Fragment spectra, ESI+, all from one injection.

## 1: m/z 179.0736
75.045:64[C3H7O2+ (loss of C4H8OS)] 84.082:7 85.029:12[C4H5O2+ (loss of C3H10OS)] 86.061:4 87.045:6[C4H7O2+ (loss of C3H8OS)] 91.055:7[C7H7+ (loss of H8O3S)] 97.029:5[C5H5O2+ (loss of C2H10OS)] 99.044:11[C5H7O2+ (loss of C2H8OS)] 105.070:9 109.065:4[C7H9O+ (loss of H6O2S)] 117.055:100[C5H9O3+ (loss of C2H6S)] 119.049:7 119.086:6 120.081:4 133.065:5 133.101:9 134.096:5 135.092:7 137.060:24 137.071:6 147.085:14 151.075:6 151.087:5 161.071:10 161.096:6 161.108:13 162.055:4 162.092:11
Which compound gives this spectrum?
C7H15O3S+; most likely C7H15O3S as [M]+. No structure assigned. Elutes at 37 s.
Chance of each structure for C7H15O3S [M]+: (4-carboxy-3-hydroxybutyl)-dimethylsulfanium, C[S+](C)CCC(O)CC(=O)O, p=0.39; COC(=O)C(O)CC[S+](C)C (in silico), p=0.03; not listed, p=0.58

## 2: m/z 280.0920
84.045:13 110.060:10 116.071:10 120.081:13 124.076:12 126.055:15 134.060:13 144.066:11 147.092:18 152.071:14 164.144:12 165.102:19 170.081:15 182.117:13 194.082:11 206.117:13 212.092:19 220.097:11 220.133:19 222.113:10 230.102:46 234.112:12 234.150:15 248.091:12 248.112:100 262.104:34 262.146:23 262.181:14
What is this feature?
Ion formula C8H20NNaO6P+; adduct and structure open. A better scan would help confirm this. Elutes at 37 s.

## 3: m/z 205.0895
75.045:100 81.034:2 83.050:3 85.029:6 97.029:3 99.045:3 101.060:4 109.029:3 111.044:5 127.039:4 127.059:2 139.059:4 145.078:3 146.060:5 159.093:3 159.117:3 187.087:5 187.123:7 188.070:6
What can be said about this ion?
Formula candidates: C9H17O3S+ 0.75. Under C9H17O3S+: fragments: 127.039 C6H7O3+, 111.044 C6H7O2+, 101.060 C5H9O2+, 85.029 C4H5O2+, 75.045 C3H7O2+. Elutes at 38 s.

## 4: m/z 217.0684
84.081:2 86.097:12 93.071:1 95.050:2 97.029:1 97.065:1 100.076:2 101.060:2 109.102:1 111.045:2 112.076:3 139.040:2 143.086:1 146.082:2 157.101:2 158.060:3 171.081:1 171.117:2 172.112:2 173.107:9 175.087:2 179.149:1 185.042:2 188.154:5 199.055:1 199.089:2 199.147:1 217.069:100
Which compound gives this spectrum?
Precursor loses CH4O to 185.042. Fragments with one fitting formula: 143.086 C11H11+, 112.076 C6H10NO+, 101.060 C5H9O2+. Elutes at 38 s.

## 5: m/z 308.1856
84.045:1[C4H6NO+] 84.081:1[C5H10N+] 96.081:1[C6H10N+] 110.061:1[C6H8NO+ (loss of C11H18O3)] 120.081:1[C8H10N+ (loss of C9H16O4)] 124.076:1[C7H10NO+ (loss of C10H16O3)] 126.055:1[C6H8NO2+ (loss of C11H18O2)] 128.071:1[C6H10NO2+ (loss of C11H16O2)] 138.055:1[C7H8NO2+ (loss of C10H18O2)] 152.070:1[C8H10NO2+ (loss of C9H16O2)] 154.086:1[C8H12NO2+ (loss of C9H14O2)] 168.065:1[C8H10NO3+ (loss of C9H16O)] 170.117:2[C9H16NO2+ (loss of C8H10O2)] 178.159:1[C12H20N+ (loss of C5H6O4)] 234.113:1[C13H16NO3+ (loss of C4H10O)] 234.149:1[C14H20NO2+ (loss of C3H6O2)] 248.128:1[C14H18NO3+ (loss of C3H8O)] 248.164:1[C15H22NO2+ (loss of C2H4O2)] 262.110:1 262.179:1 264.196:1[C16H26NO2+ (loss of CO2)] 276.143:3 290.105:2 290.143:2 290.175:2[C17H24NO3+ (loss of H2O)] 291.098:1 291.134:2 308.186:100[precursor]
Annotation?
Best ion formula, uncertain: C17H26NO4+. A better scan would help confirm this. Elutes at 40 s.

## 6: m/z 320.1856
83.050:1[C5H7O+] 96.081:1[C6H10N+] 111.045:1[C6H7O2+] 124.076:1[C7H10NO+ (loss of C11H16O3)] 126.055:1[C6H8NO2+ (loss of C12H18O2)] 136.076:1[C8H10NO+ (loss of C10H16O3)] 176.144:2[C12H18N+ (loss of C6H8O4)] 202.123:1[C13H16NO+ (loss of C5H10O3)] 202.159:1[C14H20N+ (loss of C4H6O4)] 206.050:2 214.124:1[C14H16NO+ (loss of C4H10O3)] 220.135:1[C13H18NO2+ (loss of C5H8O2)] 230.154:10[C15H20NO+ (loss of C3H6O3)] 239.091:1 240.138:1[C16H18NO+ (loss of C2H8O3)] 246.149:1[C15H20NO2+ (loss of C3H6O2)] 256.134:1[C16H18NO2+ (loss of C2H8O2)] 258.149:4[C16H20NO2+ (loss of C2H6O2)] 260.166:1[C16H22NO2+ (loss of C2H4O2)] 267.087:1 276.161:2 285.095:1 302.106:1 302.141:2 302.176:2[C18H24NO3+ (loss of H2O)] 303.101:1 303.135:1 320.186:100[precursor]
What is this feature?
Best ion formula, uncertain: C18H26NO4+. Elutes at 41 s.

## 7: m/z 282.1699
81.034:1[C5H5O+] 97.029:4[C5H5O2+ (loss of C10H19NO2)] 98.061:1[C5H8NO+ (loss of C10H16O3)] 127.039:3[C6H7O3+ (loss of C9H17NO)] 149.096:2[C10H13O+ (loss of C5H11NO3)] 151.075:2[C9H11O2+ (loss of C6H13NO2)] 169.050:2[C8H9O4+ (loss of C7H15N)] 178.087:2[C10H12NO2+ (loss of C5H12O2)] 187.061:3 190.087:2 194.118:2[C11H16NO2+ (loss of C4H8O2)] 197.045:2 204.103:2[C12H14NO2+ (loss of C3H10O2)] 208.133:3[C12H18NO2+ (loss of C3H6O2)] 215.055:2 218.082:2 218.118:1[C13H16NO2+ (loss of C2H8O2)] 222.147:3 224.092:2[C11H14NO4+ (loss of C4H10)] 236.092:2 236.128:6[C13H18NO3+ (loss of C2H6O)] 246.077:1 246.112:1 264.083:4 264.123:5 264.160:3[C15H22NO3+ (loss of H2O)] 265.118:3 282.171:100[precursor]
What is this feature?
C15H24NO4+; most likely C15H23NO4 as [M+H]+. No structure assigned. Elutes at 42 s.

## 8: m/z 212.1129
81.034:3 85.029:100[C4H5O2+ (loss of C3H13NO4)] 87.045:3 91.039:44[C3H7O3+ (loss of C4H11NO3)] 97.029:31[C5H5O2+ (loss of C2H13NO4)] 99.044:11[C5H7O2+ (loss of C2H11NO4)] 103.040:2 109.029:3 115.039:3 124.039:6 127.039:54[C6H7O3+ (loss of CH11NO3)] 145.050:62[C6H9O4+ (loss of CH9NO2)] 152.038:2 159.065:3 163.060:39[C6H11O5+ (loss of CH7NO)]
What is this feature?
Tentatively Methyl beta-galactoside, COC1OC(CO)C(O)C(O)C1O or a related isomer (C7H14O6, [M+NH4]+). Elutes at 45 s.
Chance of each structure for C7H14O6 [M+NH4]+: Methyl beta-galactoside, COC1OC(CO)C(O)C(O)C1O, p=0.51; 1-(5-hydroxy-4-methoxy-1,3-dioxan-2-yl)ethane-1,2-diol, COC1OC(C(O)CO)OCC1O, p=0.11; not listed, p=0.38

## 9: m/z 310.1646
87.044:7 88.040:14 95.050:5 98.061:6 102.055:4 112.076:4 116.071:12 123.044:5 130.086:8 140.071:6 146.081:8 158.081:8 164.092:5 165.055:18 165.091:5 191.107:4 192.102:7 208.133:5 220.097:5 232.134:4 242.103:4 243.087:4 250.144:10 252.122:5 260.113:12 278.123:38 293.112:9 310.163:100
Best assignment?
Precursor loses C2H4O2 to 250.144, C5H8 to 242.103. Fragments with one fitting formula: 164.092 C6H14NO4+, 158.081 C7H12NO3+, 146.081 C6H12NO3+, 140.071 C7H10NO2+, 130.086 C6H12NO2+, 123.044 C7H7O2+, 116.071 C5H10NO2+, 112.076 C6H10NO+, 102.055 C4H8NO2+, 98.061 C5H8NO+, 95.050 C6H7O+, 88.040 C3H6NO2+, 87.044 C4H7O2+. Elutes at 45 s.

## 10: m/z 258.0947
79.050:2 86.097:3[C5H12N+ (loss of C4H5NaO6)] 104.107:39[C5H14NO+ (loss of C4H3NaO5)] 109.064:2[C7H9O+ (loss of C2H8NNaO5)] 121.065:3[C8H9O+ (loss of CH8NNaO5)] 125.000:3 166.086:3[C9H12NO2+ (loss of H5NaO4)] 180.064:2[C7H11NNaO3+ (loss of C2H6O3)] 184.073:4[C9H12O4+•] 184.133:4 194.079:2[C8H13NNaO3+ (loss of CH2O2 + H2O)] 198.072:2 200.101:2 217.068:5[C7H14NaO6+ (loss of C2H3N)] 223.095:3 223.855:2 240.082:2 258.094:100[precursor]
Annotation?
Best ion formula, uncertain: C9H17NNaO6+. A better scan would help confirm this. Elutes at 46 s.
Chance of each structure for C9H17NO6 [M+Na]+: COC1C(O)C(CO)OC(O)C1NC(C)=O, p=0.13; not listed, p=0.87

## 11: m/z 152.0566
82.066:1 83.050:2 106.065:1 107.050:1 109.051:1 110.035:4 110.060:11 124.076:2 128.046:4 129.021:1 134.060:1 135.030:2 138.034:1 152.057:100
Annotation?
Ion formula C5H6N5O+; adduct and structure open. Elutes at 49 s.

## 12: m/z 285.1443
95.049:1[C6H7O+ (loss of C7H14N2O4)] 97.029:1[C5H5O2+ (loss of C8H16N2O3)] 105.070:1[C8H9+ (loss of C5H12N2O5)] 111.045:1[C6H7O2+ (loss of C7H14N2O3)] 124.076:1[C7H10NO+ (loss of C6H11NO4)] 137.060:1[C8H9O2+ (loss of C5H12N2O3)] 138.055:1[C7H8NO2+ (loss of C6H13NO3)] 138.092:1[C8H12NO+ (loss of C5H9NO4)] 152.070:1[C8H10NO2+ (loss of C5H11NO3)] 166.086:1[C9H12NO2+ (loss of C4H9NO3)] 178.086:1[C10H12NO2+ (loss of C3H9NO3)] 195.113:1[C10H15N2O2+ (loss of C3H6O3)] 197.092:15[C9H13N2O3+ (loss of C4H8O2)] 211.109:1 217.098:1[C12H13N2O2+ (loss of CH8O3)] 224.115:7[C11H16N2O3+•] 225.123:7[C11H17N2O3+ (*N=C1CC(O)(CO)CC(NC=CC)=C1OC)] 226.131:4[C11H18N2O3+•] 239.102:11[C11H15N2O4+ (loss of C2H6O)] 239.139:7[C12H19N2O3+ (loss of CH2O2)] 245.113:1[C10H17N2O5+ (loss of C3H4)] 249.122:1 252.110:11[C12H16N2O4+•] 253.119:2[C12H17N2O4+ (loss of CH4O)] 267.098:1 267.136:2 270.121:15[C12H18N2O5+•] 285.144:100[precursor]
Identity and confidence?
Likely Palythene, CC=CNC1=C(OC)C(=NCC(=O)O)CC(O)(CO)C1 (C13H20N2O5, [M+H]+). Elutes at 54 s.
Chance of each structure for C13H20N2O5 [M+H]+: Palythene, CC=CNC1=C(OC)C(=NCC(=O)O)CC(O)(CO)C1, p=0.75; not listed, p=0.25

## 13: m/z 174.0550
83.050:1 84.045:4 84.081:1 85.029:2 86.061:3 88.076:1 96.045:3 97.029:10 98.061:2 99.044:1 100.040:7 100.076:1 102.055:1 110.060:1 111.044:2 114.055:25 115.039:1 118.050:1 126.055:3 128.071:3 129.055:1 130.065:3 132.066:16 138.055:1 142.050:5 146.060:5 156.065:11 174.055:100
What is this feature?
C10H8NO2+; most likely C10H7NO2 as [M+H]+. No structure assigned. Elutes at 57 s.

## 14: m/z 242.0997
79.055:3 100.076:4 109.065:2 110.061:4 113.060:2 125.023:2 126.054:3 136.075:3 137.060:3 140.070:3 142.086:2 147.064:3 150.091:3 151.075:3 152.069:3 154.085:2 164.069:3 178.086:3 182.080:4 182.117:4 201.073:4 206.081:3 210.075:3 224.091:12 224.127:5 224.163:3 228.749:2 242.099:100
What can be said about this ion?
Precursor loses CH4O to 210.075, C2H4O2 to 182.080. Fragments with one fitting formula: 113.060 C6H9O2+, 100.076 C5H10NO+, 79.055 C6H7+. Elutes at 58 s.

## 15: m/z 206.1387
75.045:42[C3H7O2+ (loss of C6H13NO2)] 76.048:16 84.045:11[C4H6NO+ (loss of C5H14O3)] 84.081:6[C5H10N+ (loss of C4H10O4)] 86.061:12[C4H8NO+ (loss of C5H12O3)] 87.045:5[C4H7O2+ (loss of C5H13NO2)] 88.076:8[C4H10NO+ (loss of C5H10O3)] 96.045:12[C5H6NO+ (loss of C4H14O3)] 97.029:28[C5H5O2+ (loss of C4H15NO2)] 97.065:6[C6H9O+ (loss of C3H11NO3)] 98.061:19[C5H8NO+ (loss of C4H12O3)] 99.045:14[C5H7O2+ (loss of C4H13NO2)] 100.076:7[C5H10NO+ (loss of C4H10O3)] 111.044:5[C6H7O2+ (loss of C3H13NO2)] 112.076:17[C6H10NO+ (loss of C3H10O3)] 114.055:97 116.071:5[C5H10NO2+ (loss of C4H10O2)] 118.087:56[C5H12NO2+ (loss of C4H8O2)] 126.055:20[C6H8NO2+ (loss of C3H12O2)] 128.071:6[C6H10NO2+ (loss of C3H10O2)] 142.086:7[C7H12NO2+ (loss of C2H8O2)] 156.066:100 156.102:5[C8H14NO2+ (loss of CH6O2)] 160.112:5 174.076:13 174.113:30[C8H16NO3+ (loss of CH4O)] 188.107:5 206.138:65[precursor]
What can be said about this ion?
Ion formula C9H20NO4+; adduct and structure open. Elutes at 61 s.

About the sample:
Source given for the study: environmental samples
MS platform: Q Exactive
Preparation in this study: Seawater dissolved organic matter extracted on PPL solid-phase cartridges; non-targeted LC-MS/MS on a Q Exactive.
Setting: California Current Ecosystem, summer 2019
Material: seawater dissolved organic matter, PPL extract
Extract: PPL solid-phase extraction
Dataset: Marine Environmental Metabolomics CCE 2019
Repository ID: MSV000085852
